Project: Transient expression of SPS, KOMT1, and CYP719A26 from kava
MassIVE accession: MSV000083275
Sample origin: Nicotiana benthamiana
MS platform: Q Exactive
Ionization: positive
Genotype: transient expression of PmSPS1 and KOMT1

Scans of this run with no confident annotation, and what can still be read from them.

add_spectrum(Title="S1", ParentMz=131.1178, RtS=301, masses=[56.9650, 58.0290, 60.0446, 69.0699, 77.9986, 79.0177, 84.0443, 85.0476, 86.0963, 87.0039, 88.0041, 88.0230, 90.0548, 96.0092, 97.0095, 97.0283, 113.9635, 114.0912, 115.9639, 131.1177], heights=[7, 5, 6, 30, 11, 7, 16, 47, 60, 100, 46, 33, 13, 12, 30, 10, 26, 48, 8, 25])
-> C6H15N2O+; most likely C6H14N2O as [M+H]+. No structure assigned. Much of the strong signal is not assigned to this ion.

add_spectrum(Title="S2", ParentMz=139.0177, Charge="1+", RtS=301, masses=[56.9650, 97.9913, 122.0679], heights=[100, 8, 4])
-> Likely calcium adduct ion: CaC4H7N2O+. A better scan would help confirm this.

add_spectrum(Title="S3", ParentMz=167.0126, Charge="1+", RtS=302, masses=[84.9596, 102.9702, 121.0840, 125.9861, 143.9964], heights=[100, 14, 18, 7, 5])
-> Likely inorganic or metal-containing ion.

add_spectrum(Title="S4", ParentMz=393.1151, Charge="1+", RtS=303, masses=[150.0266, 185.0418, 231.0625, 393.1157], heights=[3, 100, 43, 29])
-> C17H22NaO9+; most likely C17H22O9 as [M+Na]+. No structure assigned.
Ranked candidates for C17H22O9 [M+Na]+: COc1cc(C=CC(=O)OC2OC(CO)C(O)C(O)C2O)cc(OC)c1 0.13; COc1cccc(OC)c1C=CC(=O)OC1OC(CO)C(O)C(O)C1O 0.08; Aceratioside, O=C(O)C1CCc2c(cc(O)cc2OC2OC(CO)C(O)C(O)C2O)C1 0.05; other 0.74
Annotated peaks: 185.0418: C6H10NaO5+; 231.0625: C11H12NaO4+; 393.1157: precursor

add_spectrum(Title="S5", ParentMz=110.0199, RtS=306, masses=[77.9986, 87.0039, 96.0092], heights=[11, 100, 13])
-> Likely magnesium adduct ion: MgC2H4N3O+.

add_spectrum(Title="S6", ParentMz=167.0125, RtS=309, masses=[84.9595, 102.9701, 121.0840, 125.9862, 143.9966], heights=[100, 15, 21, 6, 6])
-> Likely inorganic or metal-containing ion. A better scan would help confirm this.

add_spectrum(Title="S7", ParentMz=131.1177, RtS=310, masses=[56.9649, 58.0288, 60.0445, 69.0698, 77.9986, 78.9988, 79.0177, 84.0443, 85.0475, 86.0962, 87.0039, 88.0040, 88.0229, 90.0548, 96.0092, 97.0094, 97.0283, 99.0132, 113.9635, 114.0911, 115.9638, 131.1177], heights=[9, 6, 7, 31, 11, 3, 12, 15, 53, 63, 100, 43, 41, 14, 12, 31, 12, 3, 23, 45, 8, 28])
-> C6H15N2O+; most likely C6H14N2O as [M+H]+. No structure assigned. Much of the strong signal is not assigned to this ion.

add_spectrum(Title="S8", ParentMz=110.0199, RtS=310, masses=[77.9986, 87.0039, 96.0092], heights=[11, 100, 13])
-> Likely magnesium adduct ion: MgC2H4N3O+.

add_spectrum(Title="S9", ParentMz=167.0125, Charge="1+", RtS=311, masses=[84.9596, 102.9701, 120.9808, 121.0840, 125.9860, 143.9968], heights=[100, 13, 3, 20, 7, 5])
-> Likely inorganic or metal-containing ion. A better scan would help confirm this.

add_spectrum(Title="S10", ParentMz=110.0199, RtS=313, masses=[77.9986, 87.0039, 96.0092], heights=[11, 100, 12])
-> Likely magnesium adduct ion: MgC2H4N3O+.

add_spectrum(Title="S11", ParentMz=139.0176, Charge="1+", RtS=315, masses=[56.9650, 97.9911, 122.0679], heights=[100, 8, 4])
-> Likely calcium adduct ion: CaC4H7N2O+. A better scan would help confirm this.

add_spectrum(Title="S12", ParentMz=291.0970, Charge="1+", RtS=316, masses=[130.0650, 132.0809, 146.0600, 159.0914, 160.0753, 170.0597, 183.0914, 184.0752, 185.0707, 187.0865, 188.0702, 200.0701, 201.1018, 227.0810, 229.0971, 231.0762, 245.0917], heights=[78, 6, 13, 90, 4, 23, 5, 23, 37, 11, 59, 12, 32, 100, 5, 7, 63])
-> Tentatively Malonyltryptophan, O=C(O)CC(=O)NC(Cc1c[nH]c2ccccc12)C(=O)O (C14H14N2O5, [M+H]+). Likely class: Carboxylic acids and derivatives.
Ranked candidates for C14H14N2O5 [M+H]+: Malonyltryptophan, O=C(O)CC(=O)NC(Cc1c[nH]c2ccccc12)C(=O)O 0.68; other 0.32
Annotated peaks: 130.0650: C9H8N+; 132.0809: C9H10N+; 146.0600: C9H8NO+; 159.0914: C10H11N2+; 160.0753: C10H10NO+; 170.0597: C11H8NO+; 183.0914: C12H11N2+; 184.0752: C12H10NO+; 185.0707: C11H9N2O+; 187.0865: C11H11N2O+; 188.0702: C11H10NO2+; 200.0701: C12H10NO2+ (loss of C2H5NO3); 201.1018: C12H13N2O+ (loss of C2H2O4); 227.0810: C13H11N2O2+ (loss of CH2O2 + H2O); 229.0971: C13H13N2O2+ (loss of CH2O3); 231.0762: C12H11N2O3+ (loss of C2H4O2); 245.0917: C13H13N2O3+ (loss of CH2O2)

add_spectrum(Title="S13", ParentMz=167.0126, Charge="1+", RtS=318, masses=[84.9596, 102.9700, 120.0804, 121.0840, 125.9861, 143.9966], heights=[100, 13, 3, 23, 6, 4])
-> Likely inorganic or metal-containing ion. A better scan would help confirm this.

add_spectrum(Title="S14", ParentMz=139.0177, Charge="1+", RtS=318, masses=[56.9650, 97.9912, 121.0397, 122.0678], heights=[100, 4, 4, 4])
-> Likely calcium adduct ion: CaC4H7N2O+. A better scan would help confirm this.

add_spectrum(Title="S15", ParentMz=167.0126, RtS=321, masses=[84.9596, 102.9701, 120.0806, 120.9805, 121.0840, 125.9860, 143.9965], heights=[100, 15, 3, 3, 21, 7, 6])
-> Likely inorganic or metal-containing ion. A better scan would help confirm this.

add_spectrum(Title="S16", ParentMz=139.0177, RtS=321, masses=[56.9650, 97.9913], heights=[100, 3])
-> Likely calcium adduct ion: CaC4H7N2O+. A better scan would help confirm this.
